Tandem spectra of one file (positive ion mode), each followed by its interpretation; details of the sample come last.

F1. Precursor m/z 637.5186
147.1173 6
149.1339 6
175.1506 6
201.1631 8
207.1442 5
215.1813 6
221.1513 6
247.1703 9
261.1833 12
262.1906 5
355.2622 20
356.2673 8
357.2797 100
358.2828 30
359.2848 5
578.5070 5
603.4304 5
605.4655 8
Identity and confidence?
Likely CCCCCC=CCC=CCCCCCCCC(=O)OC1CCC2(C)C(CCC3C2CC(O)C2(C)C(C(C)CCC(=O)O)CCC32)C1 or a close isomer (C42H70O5, [M+H-H2O]+). A better scan would help confirm this. Estimated probability 0.82. It comes off at 608 s.
Peak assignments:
357.2797 = C24H37O2+
247.1703 = C16H23O2+
215.1813 = C16H23+
175.1506 = C13H19+
149.1339 = C11H17+
147.1173 = C11H15+
Ranked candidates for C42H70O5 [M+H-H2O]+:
CCCCCC=CCC=CCCCCCCCC(=O)OC1CCC2(C)C(CCC3C2CC(O)C2(C)C(C(C)CCC(=O)O)CCC32)C1 0.29
CCCCCC=CCC=CCCCCCCCC(=O)OC1CCC2(C)C(C1)CC(O)C1C2CCC2(C)C(C(C)CCC(=O)O)CCC12 (in silico) 0.06
none of these 0.65

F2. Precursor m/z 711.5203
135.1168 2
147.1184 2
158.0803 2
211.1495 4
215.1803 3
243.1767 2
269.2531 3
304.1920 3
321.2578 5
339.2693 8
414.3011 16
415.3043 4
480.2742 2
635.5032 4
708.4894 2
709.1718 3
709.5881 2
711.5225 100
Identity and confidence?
Small ions: 147.1184 C11H15+. No confident formula. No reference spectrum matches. It comes off at 611 s.

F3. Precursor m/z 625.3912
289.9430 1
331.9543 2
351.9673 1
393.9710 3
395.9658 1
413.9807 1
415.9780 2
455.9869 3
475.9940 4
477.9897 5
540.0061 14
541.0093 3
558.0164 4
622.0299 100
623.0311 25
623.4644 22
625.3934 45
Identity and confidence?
Ion formula probably C32H58NaO10+. This ion alone may not settle the call. Some main peaks are unassigned, so the spectrum may be mixed. It comes off at 618 s.

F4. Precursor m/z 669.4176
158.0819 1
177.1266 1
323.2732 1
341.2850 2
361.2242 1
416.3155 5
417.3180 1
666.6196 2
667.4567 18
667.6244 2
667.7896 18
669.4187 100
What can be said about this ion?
Ion formula probably C34H62NaO11+. This ion alone may not settle the call. It comes off at 624 s.

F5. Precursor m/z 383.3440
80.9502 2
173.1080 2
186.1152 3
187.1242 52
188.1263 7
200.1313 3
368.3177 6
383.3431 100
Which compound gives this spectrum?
Ion formula probably C26H43N2+. Estimated probability 0.82. It comes off at 625 s.
Peak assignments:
383.3431 = precursor
187.1242 = C12H15N2+
173.1080 = C11H13N2+

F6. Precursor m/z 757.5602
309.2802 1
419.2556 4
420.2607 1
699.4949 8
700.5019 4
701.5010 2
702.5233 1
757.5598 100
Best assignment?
Ion formula probably C44H78NaO8+. This ion alone may not settle the call. It comes off at 628 s.

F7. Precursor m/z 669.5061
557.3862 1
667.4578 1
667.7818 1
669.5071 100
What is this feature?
Likely inorganic or metal-containing ion. A better scan would help confirm this. Estimated probability 0.77. It comes off at 634 s.

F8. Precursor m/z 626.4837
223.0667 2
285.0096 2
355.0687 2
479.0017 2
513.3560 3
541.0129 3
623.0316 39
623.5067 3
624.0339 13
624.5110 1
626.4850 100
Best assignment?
Ion formula probably C32H68NO10+. A better scan would help confirm this. It comes off at 638 s.

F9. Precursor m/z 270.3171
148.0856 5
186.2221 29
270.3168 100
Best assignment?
Ion formula C18H40N+; adduct and structure open. Likely class: Organonitrogen compounds. A better scan would help confirm this. Estimated probability 0.97. It comes off at 640 s.
Peak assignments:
270.3168 = precursor
186.2221 = C12H28N+

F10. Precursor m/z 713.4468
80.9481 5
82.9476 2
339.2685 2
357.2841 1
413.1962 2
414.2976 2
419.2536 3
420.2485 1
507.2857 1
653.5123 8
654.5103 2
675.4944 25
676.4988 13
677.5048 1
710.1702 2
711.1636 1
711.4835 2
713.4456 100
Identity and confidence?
Ion formula probably C36H66NaO12+. This ion alone may not settle the call. It comes off at 647 s.

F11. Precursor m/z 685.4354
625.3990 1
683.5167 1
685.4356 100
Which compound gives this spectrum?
Ion formula C42H63NaO4P+; adduct and structure open. This ion alone may not settle the call. It comes off at 650 s.

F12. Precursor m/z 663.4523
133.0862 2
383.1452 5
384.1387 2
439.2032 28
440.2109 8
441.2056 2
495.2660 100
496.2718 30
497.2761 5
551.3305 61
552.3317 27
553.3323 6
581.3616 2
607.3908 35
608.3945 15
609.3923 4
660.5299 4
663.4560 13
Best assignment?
Ion formula C42H64O4P+; adduct and structure open. A better scan would help confirm this. It comes off at 652 s.

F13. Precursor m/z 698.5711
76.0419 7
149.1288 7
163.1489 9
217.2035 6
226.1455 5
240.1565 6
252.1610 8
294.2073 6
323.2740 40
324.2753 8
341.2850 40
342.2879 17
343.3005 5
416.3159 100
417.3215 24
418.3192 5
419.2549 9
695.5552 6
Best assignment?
Small ions: 163.1489 C12H19+, 149.1288 C6H17N2O2+. No confident formula. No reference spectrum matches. It comes off at 659 s.

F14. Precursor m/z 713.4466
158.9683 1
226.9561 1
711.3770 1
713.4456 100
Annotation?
Ion formula probably C36H66NaO12+. This ion alone may not settle the call. It comes off at 679 s.

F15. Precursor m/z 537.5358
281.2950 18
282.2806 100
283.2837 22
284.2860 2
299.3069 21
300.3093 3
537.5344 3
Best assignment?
[M+H]+ of C34H68N2O2; a weak lead is N-[2-(hexadecanoylamino)ethyl]hexadecanamide, CCCCCCCCCCCCCCCC(=O)NCCNC(=O)CCCCCCCCCCCCCCC or something close to it. Likely class: Fatty Acyls. Estimated probability 0.68. It comes off at 680 s.
Peak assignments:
537.5344 = precursor
299.3069 = C18H39N2O+
282.2806 = C18H36NO+
Ranked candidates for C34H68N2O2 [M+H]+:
N-[2-(hexadecanoylamino)ethyl]hexadecanamide, CCCCCCCCCCCCCCCC(=O)NCCNC(=O)CCCCCCCCCCCCCCC 0.68
none of these 0.32

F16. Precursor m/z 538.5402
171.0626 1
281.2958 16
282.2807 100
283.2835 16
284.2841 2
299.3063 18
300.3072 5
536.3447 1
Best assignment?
[M+H]+ of C34H68N2O2; a weak lead is N-[2-(hexadecanoylamino)ethyl]hexadecanamide, CCCCCCCCCCCCCCCC(=O)NCCNC(=O)CCCCCCCCCCCCCCC or something close to it. Likely class: Fatty Acyls. What was isolated is the M+1 isotope of that ion. Estimated probability 0.56. It comes off at 682 s.

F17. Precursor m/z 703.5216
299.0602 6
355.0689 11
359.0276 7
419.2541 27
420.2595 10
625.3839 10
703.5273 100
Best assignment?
Ion formula probably C39H72N2NaO7+. It comes off at 685 s.

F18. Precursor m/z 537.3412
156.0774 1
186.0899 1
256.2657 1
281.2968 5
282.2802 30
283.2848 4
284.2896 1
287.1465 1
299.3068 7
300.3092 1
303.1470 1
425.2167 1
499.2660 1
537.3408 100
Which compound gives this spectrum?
Ion formula probably C28H50NaO8+. This ion alone may not settle the call. It comes off at 687 s.

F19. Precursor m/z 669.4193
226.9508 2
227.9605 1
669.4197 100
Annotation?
Ion formula probably C34H62NaO11+. This ion alone may not settle the call. It comes off at 698 s.

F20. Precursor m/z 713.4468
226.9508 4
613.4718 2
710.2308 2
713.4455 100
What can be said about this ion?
Ion formula C36H66NaO12+; adduct and structure open. This ion alone may not settle the call. It comes off at 711 s.

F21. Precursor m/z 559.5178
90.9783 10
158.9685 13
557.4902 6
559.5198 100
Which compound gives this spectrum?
Likely inorganic or metal-containing ion. A better scan would help confirm this. Estimated probability 0.78. It comes off at 719 s.

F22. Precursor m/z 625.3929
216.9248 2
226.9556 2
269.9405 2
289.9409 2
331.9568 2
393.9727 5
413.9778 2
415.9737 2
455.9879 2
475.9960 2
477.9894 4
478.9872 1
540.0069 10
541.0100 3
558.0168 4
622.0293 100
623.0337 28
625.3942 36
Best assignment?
Ion formula C32H58NaO10+; adduct and structure open. This ion alone may not settle the call. Some main peaks are unassigned, so the spectrum may be mixed. It comes off at 726 s.

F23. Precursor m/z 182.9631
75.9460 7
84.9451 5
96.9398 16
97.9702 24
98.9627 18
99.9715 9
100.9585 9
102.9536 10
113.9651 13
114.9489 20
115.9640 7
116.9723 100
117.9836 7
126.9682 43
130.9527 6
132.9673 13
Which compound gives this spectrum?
Likely inorganic or metal-containing ion. A better scan would help confirm this. Estimated probability 0.58. It comes off at 731 s.

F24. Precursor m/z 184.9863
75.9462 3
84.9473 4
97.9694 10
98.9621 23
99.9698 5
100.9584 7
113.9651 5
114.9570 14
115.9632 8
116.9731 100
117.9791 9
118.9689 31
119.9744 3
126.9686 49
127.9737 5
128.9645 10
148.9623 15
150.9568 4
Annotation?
Likely inorganic or metal-containing ion. Estimated probability 0.80. It comes off at 733 s.

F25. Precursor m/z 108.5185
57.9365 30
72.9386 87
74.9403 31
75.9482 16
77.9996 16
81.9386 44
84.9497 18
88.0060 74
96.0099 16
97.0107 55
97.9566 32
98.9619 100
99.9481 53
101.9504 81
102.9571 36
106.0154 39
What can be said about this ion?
Likely inorganic or metal-containing ion. Estimated probability 0.80. It comes off at 733 s.

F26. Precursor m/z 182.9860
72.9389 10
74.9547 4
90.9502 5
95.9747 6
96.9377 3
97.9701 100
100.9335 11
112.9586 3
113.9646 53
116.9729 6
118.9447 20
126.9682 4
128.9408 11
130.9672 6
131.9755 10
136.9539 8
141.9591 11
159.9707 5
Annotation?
Likely inorganic or metal-containing ion. Estimated probability 0.80. It comes off at 739 s.

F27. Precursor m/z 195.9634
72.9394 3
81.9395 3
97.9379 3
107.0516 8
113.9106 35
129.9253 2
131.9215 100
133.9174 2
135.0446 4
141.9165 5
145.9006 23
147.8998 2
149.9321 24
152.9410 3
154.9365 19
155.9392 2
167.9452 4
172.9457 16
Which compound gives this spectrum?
Likely inorganic or metal-containing ion. Estimated probability 0.80. It comes off at 740 s.

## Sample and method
Organism: Homo sapiens
Acquired on: maXis
Preparation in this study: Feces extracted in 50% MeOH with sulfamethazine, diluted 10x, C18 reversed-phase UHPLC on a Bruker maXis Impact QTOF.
Sample metadata: clinical group: HIV infection with opioid and methamphetamine addiction; method: C18 RP-UHPLC, Bruker maXis Impact; material: feces; treatment: with buffer; extract: 50% methanol
Data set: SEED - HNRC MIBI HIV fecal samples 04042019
Keywords: CMI, SEED, HIV, fecal, Human
Repository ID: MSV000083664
